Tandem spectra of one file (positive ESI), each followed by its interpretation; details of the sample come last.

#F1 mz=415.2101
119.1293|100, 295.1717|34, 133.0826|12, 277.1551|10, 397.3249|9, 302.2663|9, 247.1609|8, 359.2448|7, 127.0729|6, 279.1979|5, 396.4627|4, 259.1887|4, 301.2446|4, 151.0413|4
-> Ion formula probably C24H31O6+. A better scan would help confirm this. Some main peaks are unassigned, so the spectrum may be mixed. RT = 689 s

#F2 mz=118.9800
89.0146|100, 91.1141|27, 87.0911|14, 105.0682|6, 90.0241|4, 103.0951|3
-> Likely inorganic or metal-containing ion. A better scan would help confirm this. Estimated probability 0.78. RT = 689 s

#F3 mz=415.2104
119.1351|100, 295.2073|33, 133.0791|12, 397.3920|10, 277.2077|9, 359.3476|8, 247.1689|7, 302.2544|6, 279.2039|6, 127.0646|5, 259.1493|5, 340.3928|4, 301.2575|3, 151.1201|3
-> Ion formula probably C24H31O6+. A better scan would help confirm this. Some main peaks are unassigned, so the spectrum may be mixed. RT = 690 s

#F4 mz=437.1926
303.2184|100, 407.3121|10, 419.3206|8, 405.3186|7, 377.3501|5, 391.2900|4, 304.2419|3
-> Ion formula probably C24H30NaO6+. Another ion of the same compound would help confirm this. Some main peaks are unassigned, so the spectrum may be mixed. RT = 690 s

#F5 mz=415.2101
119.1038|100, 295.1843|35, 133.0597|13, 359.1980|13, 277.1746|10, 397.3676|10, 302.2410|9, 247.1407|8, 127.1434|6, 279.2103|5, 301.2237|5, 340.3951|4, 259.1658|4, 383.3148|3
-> Ion formula probably C24H31O6+. A better scan would help confirm this. Some main peaks are unassigned, so the spectrum may be mixed. RT = 691 s

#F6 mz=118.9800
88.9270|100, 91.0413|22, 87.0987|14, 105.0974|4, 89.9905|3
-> Likely inorganic or metal-containing ion. Estimated probability 0.80. RT = 691 s

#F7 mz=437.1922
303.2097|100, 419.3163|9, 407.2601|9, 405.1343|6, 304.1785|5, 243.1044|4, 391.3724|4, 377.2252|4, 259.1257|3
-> Ion formula probably C24H30NaO6+. Another ion of the same compound would help confirm this. Estimated probability 0.75. RT = 691 s

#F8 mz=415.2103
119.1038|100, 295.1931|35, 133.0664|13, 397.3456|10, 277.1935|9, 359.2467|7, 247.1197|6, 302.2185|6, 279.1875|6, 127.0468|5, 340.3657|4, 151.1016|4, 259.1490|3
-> Ion formula probably C24H31O6+. A better scan would help confirm this. Some main peaks are unassigned, so the spectrum may be mixed. RT = 691 s

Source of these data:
Organism or sample type: Homo sapiens
Mass spectrometer: LTQ Orbitrap Velos (Thermo Scientific)
Material: maternal plasma
Project: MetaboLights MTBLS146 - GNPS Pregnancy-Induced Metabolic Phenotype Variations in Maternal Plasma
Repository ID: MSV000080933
